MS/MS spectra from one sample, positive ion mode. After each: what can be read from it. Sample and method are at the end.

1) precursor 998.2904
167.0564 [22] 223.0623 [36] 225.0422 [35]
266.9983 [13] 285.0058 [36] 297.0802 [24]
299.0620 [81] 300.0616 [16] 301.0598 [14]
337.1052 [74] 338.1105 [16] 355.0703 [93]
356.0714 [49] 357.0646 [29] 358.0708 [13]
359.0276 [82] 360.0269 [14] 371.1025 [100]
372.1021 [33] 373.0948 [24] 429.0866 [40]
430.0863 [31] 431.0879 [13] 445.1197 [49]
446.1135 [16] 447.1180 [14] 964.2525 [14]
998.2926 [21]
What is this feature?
Likely siloxane background ion. (p = 0.95). Retention 10.4 min.

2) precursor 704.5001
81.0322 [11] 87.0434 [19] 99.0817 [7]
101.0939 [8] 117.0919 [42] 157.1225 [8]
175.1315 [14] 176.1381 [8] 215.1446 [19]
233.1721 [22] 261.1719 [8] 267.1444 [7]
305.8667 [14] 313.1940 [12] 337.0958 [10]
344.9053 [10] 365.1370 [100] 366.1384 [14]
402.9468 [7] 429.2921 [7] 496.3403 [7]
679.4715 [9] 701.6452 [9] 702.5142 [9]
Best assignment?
Small ions: 157.1225 C9H17O2+, 87.0434 C4H7O2+. No formula scored well. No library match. Retention 10.5 min.

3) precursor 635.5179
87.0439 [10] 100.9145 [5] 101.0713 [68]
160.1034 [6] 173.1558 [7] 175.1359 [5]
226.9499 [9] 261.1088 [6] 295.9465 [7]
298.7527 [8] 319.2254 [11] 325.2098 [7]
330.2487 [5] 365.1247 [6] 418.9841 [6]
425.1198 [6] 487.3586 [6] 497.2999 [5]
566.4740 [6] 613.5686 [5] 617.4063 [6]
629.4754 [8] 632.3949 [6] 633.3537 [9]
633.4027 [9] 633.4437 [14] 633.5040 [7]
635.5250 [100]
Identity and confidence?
Small ions: 101.0713 C4H9N2O+, 87.0439 C4H7O2+. No formula scored well. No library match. Retention 10.5 min.

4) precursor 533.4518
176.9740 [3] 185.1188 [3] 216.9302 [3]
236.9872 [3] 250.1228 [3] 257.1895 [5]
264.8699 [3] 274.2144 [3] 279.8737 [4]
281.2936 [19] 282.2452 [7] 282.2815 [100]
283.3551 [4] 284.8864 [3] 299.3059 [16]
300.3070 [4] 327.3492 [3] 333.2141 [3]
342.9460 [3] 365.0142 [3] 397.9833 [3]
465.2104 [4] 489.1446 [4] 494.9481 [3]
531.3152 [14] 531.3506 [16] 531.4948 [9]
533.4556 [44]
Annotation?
Ion formula probably C29H61N2O6+. Retention 10.6 min.

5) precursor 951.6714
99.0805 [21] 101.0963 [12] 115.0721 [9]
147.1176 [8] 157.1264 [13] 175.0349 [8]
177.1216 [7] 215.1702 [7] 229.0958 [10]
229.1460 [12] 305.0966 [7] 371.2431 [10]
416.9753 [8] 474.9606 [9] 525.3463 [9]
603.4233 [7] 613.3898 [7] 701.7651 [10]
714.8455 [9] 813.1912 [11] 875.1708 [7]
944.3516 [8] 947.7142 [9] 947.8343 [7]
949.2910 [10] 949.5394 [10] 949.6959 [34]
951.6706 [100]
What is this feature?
Small ions: 147.1176 C11H15+, 101.0963 C6H13O+, 99.0805 C6H11O+. No formula scored well. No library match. Retention 10.6 min.

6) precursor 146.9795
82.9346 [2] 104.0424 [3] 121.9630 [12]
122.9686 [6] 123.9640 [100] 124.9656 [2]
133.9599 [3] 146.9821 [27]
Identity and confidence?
Likely inorganic or metal-containing ion. (p = 0.80). Retention 10.7 min.

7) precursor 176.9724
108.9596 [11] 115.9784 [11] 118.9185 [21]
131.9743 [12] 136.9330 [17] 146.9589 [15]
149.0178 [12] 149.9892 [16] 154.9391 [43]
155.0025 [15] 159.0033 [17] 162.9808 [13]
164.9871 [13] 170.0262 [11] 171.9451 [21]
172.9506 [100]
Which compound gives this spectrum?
Likely inorganic or metal-containing ion. (p = 0.65). Retention 11.2 min.

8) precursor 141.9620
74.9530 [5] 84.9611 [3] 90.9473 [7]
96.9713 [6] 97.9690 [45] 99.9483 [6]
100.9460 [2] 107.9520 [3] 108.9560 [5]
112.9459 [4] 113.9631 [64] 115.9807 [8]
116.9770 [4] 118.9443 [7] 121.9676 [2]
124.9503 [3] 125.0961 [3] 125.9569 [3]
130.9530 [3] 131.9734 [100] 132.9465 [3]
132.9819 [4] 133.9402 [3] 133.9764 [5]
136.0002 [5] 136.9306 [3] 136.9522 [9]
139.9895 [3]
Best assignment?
Likely inorganic or metal-containing ion. (p = 0.80). Retention 11.2 min.

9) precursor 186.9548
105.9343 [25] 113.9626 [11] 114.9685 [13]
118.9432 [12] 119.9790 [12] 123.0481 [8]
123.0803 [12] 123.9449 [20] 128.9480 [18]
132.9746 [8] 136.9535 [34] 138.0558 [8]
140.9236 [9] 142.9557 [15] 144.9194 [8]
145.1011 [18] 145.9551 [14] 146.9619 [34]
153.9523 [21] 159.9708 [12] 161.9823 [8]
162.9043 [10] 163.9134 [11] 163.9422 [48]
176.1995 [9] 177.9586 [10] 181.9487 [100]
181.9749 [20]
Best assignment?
Likely inorganic or metal-containing ion. (p = 0.65). Retention 11.3 min.

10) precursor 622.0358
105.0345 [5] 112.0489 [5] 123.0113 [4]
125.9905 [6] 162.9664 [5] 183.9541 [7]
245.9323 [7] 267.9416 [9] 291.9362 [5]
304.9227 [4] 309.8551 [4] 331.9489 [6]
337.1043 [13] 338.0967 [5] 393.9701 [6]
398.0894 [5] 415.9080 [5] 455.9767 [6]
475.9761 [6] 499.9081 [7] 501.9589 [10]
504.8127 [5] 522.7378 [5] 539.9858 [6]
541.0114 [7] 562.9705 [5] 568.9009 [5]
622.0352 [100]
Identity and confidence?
Likely inorganic or metal-containing ion. (p = 0.65). Retention 12.8 min.

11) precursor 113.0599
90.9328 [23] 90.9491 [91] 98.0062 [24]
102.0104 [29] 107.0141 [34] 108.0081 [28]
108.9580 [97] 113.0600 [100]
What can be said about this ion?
Ion formula probably C6H9O2+. Some main peaks are unassigned, so the spectrum may be mixed. Retention 12.9 min.

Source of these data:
Mass spectrometer: maXis
Study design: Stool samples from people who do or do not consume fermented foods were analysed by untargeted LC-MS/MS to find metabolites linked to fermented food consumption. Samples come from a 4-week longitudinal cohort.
Run type: blank
Title: Danone fermentation study
MassIVE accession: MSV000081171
